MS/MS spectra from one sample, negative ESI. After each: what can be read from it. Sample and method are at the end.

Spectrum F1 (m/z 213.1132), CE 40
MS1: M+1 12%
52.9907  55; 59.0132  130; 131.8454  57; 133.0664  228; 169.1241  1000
Ion C11H17O4-, likely [M-H]- of C11H18O4; structure open. Observed at 618 s.
Peaks: 169.1241 C10H17O2- (CO2 lost); 133.0664 C9H9O- (C2H8O3 lost); 59.0132 C2H3O2- (C9H14O2 lost)

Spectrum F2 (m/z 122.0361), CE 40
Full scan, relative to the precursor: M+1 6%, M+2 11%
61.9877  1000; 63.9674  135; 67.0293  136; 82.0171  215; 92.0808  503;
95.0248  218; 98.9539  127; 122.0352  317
Best ion formula, uncertain: C5H4N3O-. May be an in-source fragment. Observed at 618 s.

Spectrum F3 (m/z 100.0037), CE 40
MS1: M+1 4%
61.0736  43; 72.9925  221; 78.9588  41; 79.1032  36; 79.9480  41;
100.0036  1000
Ion C3H2NO3-, likely [M-H]- of C3H3NO3; structure open. This scan alone may not settle the call. Observed at 618 s.
Peaks: 100.0036 precursor; 72.9925 C2HO3- (HCN lost)
Ranked candidates for C3H3NO3 [M-H]-: 2-cyano-2-hydroxyacetic acid, N#CC(O)C(=O)O (in silico) (0.11); 4-hydroxy-2H-1,2-oxazol-5-one, O=c1o[nH]cc1O (0.03); something else (0.86)

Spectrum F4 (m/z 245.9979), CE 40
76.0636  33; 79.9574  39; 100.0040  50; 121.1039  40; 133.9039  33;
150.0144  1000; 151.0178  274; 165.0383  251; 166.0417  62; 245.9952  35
Ion C9H9O4S2-, likely [M-H]- of C9H10O4S2; structure open. Class: Organic sulfuric acids and derivatives. What was isolated is the M+1 isotope of that ion. Observed at 619 s.

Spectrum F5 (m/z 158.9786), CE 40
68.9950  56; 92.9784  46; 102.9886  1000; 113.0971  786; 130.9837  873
Reads as magnesium adduct ion (MgC3H3O6-). The spectrum may be mixed. Observed at 619 s.

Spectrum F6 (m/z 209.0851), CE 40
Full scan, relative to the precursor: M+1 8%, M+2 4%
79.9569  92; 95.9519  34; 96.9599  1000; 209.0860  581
Likely inorganic or metal-containing ion. Observed at 620 s.

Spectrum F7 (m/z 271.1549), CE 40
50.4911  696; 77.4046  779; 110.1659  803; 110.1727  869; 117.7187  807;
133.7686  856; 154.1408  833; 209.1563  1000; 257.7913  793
Best ion formula, uncertain: C14H23O5-. This scan alone may not settle the call. Much of the strong signal is not assigned to this ion. The spectrum may be mixed. Observed at 621 s.

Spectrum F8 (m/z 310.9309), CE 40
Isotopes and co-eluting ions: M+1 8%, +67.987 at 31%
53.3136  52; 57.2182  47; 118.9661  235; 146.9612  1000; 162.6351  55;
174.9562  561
Likely inorganic or metal-containing ion. Observed at 625 s.

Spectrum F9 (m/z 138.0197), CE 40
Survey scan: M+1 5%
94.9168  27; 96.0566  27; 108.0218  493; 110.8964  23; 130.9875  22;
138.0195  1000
Tentatively 4-Nitrophenol, O=[N+]([O-])c1ccc(O)cc1 (C6H5NO3, [M-H]-). Observed at 625 s.

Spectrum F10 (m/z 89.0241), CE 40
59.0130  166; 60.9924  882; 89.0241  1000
Ion C3H5O3-, likely [M-H]- of C3H6O3; structure open. This scan alone may not settle the call. The spectrum may be mixed. Observed at 625 s.
Peaks: 89.0241 precursor; 60.9924 CHO3- (C2H4 lost); 59.0130 C2H3O2- (CH2O lost)
Ranked candidates for C3H6O3 [M-H]-: Methoxyacetic acid, COCC(=O)O (0.14); 2-hydroperoxypropanal, CC(C=O)OO (0.11); oxetane-2,2-diol, OC1(O)CCO1 (0.10); Glyceraldehyde, O=CC(O)CO (0.06); 3-hydroxypropionic acid, O=C(O)CCO (0.05); something else (0.54)

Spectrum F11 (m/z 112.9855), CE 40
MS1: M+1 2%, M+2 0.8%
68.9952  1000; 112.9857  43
Likely Trifluoroacetic acid, O=C(O)C(F)(F)F (C2HF3O2, [M-H]-). Class: Carboxylic acids and derivatives. Observed at 626 s.
Peaks: 112.9857 precursor; 68.9952 CF3- (CO2 lost)
Ranked candidates for C2HF3O2 [M-H]-: Trifluoroacetic acid, O=C(O)C(F)(F)F (0.81); something else (0.19)

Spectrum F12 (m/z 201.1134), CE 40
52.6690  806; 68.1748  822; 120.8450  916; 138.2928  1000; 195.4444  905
Ion formula C10H17O4-; adduct and structure open. This scan alone may not settle the call. Much of the strong signal is not assigned to this ion. The spectrum may be mixed. Observed at 626 s.

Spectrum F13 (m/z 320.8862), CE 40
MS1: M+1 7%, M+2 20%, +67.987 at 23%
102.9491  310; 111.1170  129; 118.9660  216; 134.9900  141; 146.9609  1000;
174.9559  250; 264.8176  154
Likely inorganic or metal-containing ion. Observed at 628 s.

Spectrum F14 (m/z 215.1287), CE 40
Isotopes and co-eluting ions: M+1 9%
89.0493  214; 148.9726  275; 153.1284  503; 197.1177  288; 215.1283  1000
[M-H]- of C11H20O4; a weak lead is Undecanedioic acid, O=C(O)CCCCCCCCCC(=O)O or something close to it. Class: Fatty Acyls. Observed at 629 s.
Peaks: 215.1283 precursor; 197.1177 C11H17O3- (H2O lost); 153.1284 C10H17O- (CH2O3 lost)
Ranked candidates for C11H20O4 [M-H]-: Undecanedioic acid, O=C(O)CCCCCCCCCC(=O)O (0.48); something else (0.52)

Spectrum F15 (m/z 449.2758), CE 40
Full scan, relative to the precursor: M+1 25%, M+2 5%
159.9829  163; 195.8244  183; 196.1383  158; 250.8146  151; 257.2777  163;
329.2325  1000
Best ion formula, uncertain: C22H41O9-. This scan alone may not settle the call. Observed at 629 s.
Peaks: 329.2325 C18H33O5- (C4H8O4 lost)

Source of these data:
Organism or sample type: Canis lupus familiaris
MS platform: Thermo Q Exactive Orbitrap
Study design: Serum metabolomes of diabetic dogs were compared with breed-matched healthy control dogs to test whether they resemble human type 1 diabetes. Untargeted LC-MS was run in positive and negative ion modes.
This injection: material: serum; chromatography: Reversed phase; ACE Excel 2 C18-PFP (100 x 2.1mm, 2um)
Data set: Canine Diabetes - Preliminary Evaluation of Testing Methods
